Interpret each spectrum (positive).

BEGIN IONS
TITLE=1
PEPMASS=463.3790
427.359 100 C29H47O2+ (loss of 2 H2O)
428.363 51
381.350 40 C28H45+ (loss of CH6O4)
409.348 22 C29H45O+ (loss of 3 H2O)
399.368 18
287.199 17
445.358 15
461.373 14
135.113 12
273.184 12
269.190 12
325.986 12
305.256 11
427.416 11
437.538 11
204.140 10
410.360 9
463.384 9
97.089 9
259.201 9
400.367 9
275.257 9 C16H35O3+
145.100 8 C11H13+
361.131 8
285.263 8
315.235 8
445.315 8
203.179 8 C15H23+
245.149 8
123.077 7
423.312 7
461.244 7
187.153 7
205.158 7 C14H21O+
221.105 7
264.182 7
END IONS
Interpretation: Ion formula probably C29H51O4+. Retention time: 5.8 min.

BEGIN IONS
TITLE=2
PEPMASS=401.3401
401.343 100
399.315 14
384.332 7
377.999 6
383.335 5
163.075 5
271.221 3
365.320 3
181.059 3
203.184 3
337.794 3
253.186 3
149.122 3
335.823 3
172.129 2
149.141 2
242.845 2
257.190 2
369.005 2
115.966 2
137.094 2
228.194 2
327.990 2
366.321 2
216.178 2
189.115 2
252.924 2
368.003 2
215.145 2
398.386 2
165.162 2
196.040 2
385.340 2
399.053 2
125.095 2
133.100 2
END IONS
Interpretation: Ion formula C27H45O2+; adduct and structure open. A better scan would help confirm this. Retention time: 5.8 min.

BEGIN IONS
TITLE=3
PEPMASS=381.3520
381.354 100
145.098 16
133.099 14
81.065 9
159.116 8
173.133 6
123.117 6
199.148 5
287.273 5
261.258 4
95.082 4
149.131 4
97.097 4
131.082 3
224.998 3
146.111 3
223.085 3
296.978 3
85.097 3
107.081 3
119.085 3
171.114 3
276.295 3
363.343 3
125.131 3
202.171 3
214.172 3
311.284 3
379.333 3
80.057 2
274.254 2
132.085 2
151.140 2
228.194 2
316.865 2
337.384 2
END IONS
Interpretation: Ion formula probably C28H45+. Retention time: 5.9 min.

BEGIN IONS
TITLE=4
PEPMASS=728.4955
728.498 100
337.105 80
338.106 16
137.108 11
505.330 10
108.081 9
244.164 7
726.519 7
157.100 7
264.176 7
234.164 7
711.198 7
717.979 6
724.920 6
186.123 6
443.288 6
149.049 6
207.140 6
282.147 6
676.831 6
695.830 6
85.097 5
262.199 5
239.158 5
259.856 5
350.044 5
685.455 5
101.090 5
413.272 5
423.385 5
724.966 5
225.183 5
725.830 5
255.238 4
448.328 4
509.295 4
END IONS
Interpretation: By mass alone: 137.108 C8H13N2+, 108.081 C7H10N+. No confident formula. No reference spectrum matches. Retention time: 5.9 min.

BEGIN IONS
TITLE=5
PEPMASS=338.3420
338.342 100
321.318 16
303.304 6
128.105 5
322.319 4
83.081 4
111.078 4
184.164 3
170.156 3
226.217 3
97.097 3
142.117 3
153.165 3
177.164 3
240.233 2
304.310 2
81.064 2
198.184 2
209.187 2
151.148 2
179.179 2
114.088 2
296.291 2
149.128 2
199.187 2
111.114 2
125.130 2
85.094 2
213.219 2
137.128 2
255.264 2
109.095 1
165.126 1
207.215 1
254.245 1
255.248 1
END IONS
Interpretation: Ion formula C22H44NO+; adduct and structure open. Retention time: 6.0 min.

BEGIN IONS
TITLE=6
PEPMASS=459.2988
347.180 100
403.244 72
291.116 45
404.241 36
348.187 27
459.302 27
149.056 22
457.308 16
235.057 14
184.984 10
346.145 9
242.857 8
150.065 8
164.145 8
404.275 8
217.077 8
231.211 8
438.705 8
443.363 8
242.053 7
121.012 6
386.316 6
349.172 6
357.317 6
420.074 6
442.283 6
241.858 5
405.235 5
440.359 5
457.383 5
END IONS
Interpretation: Ion formula C28H44O3P+; adduct and structure open. A better scan would help confirm this. Retention time: 6.0 min.

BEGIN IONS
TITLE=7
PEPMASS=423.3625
423.363 100 C30H47O+ (precursor)
327.269 53 C23H35O+ (loss of C7H12)
219.173 23 C15H23O+
205.196 16 C15H25+
217.195 14 C16H25+
205.162 12
339.265 10 C24H35O+ (loss of C6H12)
193.158 9 C13H21O+
203.182 9
121.099 8 C9H13+
137.133 8 C10H17+
313.256 7
109.098 7
259.206 7 C18H27O+
191.178 7 C14H23+
271.243 6 C20H31+
285.220 6 C20H29O+
123.115 6 C9H15+
328.272 5
272.253 5
135.081 5 C9H11O+
245.226 5 C18H29+
217.154 5
149.131 4 C11H17+
161.129 4
163.148 4 C12H19+
133.098 4
220.179 4
95.081 4
135.114 4
147.110 4
177.130 3
218.201 3
225.167 3
337.291 3 C25H37+ (loss of C5H10O)
299.236 3 C21H31O+
END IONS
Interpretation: Likely formula C30H46O ([M+H]+, ion C30H47O+). Retention time: 6.0 min.

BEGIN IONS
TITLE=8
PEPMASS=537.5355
282.281 100 C18H36NO+
537.536 57 C34H69N2O2+ (precursor)
299.306 56 C18H39N2O+
283.281 25
281.294 24 C18H37N2+
489.810 9
300.308 8
END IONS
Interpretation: Tentatively N-[2-(hexadecanoylamino)ethyl]hexadecanamide, CCCCCCCCCCCCCCCC(=O)NCCNC(=O)CCCCCCCCCCCCCCC or a related isomer (C34H68N2O2, [M+H]+). Likely class: Fatty Acyls. Retention time: 6.0 min.
Ranked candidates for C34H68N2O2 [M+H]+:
- N-[2-(hexadecanoylamino)ethyl]hexadecanamide, CCCCCCCCCCCCCCCC(=O)NCCNC(=O)CCCCCCCCCCCCCCC 65%
- other 35%

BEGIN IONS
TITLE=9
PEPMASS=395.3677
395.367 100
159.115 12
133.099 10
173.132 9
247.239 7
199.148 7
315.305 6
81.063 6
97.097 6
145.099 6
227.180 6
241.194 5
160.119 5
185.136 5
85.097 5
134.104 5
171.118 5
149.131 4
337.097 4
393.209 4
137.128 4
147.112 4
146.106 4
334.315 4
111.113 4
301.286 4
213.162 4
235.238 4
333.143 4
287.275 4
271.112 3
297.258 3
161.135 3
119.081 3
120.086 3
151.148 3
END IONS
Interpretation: Ion formula probably C29H47+. Retention time: 6.0 min.

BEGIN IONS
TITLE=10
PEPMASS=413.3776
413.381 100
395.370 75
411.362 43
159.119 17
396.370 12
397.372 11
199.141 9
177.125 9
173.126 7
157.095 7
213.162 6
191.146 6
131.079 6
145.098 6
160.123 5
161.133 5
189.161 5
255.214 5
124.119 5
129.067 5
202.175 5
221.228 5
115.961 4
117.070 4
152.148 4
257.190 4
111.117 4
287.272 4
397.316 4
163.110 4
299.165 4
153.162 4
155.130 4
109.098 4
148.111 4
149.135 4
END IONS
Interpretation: Ion formula probably C29H49O+. Retention time: 6.0 min.

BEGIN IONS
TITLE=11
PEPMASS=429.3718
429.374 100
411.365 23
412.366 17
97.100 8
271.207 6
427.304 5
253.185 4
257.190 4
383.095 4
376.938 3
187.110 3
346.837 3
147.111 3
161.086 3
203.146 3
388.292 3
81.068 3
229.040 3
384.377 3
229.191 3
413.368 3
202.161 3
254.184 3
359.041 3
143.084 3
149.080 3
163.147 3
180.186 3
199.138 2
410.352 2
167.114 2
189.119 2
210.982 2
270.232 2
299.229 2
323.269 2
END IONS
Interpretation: Ion formula probably C29H49O2+. Retention time: 6.1 min.

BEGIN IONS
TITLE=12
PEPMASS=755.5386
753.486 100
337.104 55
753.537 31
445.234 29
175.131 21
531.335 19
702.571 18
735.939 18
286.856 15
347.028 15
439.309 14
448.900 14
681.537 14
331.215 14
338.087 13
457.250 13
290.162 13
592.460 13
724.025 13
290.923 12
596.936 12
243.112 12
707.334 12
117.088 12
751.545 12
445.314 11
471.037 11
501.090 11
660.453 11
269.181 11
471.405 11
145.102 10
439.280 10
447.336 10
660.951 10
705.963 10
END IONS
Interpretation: Precursor loses C2H2O3 to 681.537. No confident formula. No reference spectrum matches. Retention time: 6.1 min.

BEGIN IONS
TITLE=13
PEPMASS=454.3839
436.380 100 C27H50NO3+ (loss of H2O)
437.390 17
152.998 12
155.124 11
265.816 11
323.192 10
133.084 9
210.114 9 C11H16NO3+
282.282 9
299.326 9
221.223 8
175.149 8 C13H19+
155.102 7
311.058 7
312.798 7
164.079 7
363.790 7
433.747 7
265.255 6
426.788 6
437.339 6
440.052 6
106.031 6
149.063 6
356.713 6
373.234 6
451.288 6
452.280 6
168.138 5 C10H18NO+
END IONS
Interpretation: Ion formula probably C27H52NO4+. A better scan would help confirm this. Retention time: 6.1 min.

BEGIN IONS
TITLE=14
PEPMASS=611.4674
423.363 100 C30H47O+
424.367 60
425.390 14
425.357 9 C26H49O4+
285.227 5
444.155 5
611.460 5 C39H63O5+ (precursor)
591.468 5
337.102 5
608.485 5
608.886 5
361.204 4
530.505 4
175.153 4
328.263 4
373.027 4
383.100 4
177.163 4 C13H21+
END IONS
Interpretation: Likely formula C39H62O5 ([M+H]+, ion C39H63O5+). A better scan would help confirm this. Retention time: 6.2 min.

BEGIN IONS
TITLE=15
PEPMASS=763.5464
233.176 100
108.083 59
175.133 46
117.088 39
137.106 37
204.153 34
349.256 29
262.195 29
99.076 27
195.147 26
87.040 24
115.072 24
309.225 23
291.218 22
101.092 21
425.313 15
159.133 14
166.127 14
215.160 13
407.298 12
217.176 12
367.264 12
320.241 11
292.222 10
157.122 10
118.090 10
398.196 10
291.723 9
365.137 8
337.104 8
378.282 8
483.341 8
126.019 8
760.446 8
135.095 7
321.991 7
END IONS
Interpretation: Ion formula probably C43H76N2O7P+. A better scan would help confirm this. Retention time: 6.2 min.

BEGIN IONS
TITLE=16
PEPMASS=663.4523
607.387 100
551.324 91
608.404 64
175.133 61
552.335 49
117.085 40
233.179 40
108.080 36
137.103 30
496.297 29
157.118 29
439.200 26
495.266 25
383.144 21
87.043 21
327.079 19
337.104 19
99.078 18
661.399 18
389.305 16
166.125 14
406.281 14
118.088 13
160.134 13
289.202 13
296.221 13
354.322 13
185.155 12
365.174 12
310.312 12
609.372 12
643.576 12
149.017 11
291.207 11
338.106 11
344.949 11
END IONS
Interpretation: Ion formula C42H64O4P+; adduct and structure open. A better scan would help confirm this. Retention time: 6.3 min.

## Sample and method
Species: Homo sapiens
Mass spectrometer: maXis
Material: feces
Clinical group: healthy
Data set: DrugMetabolism
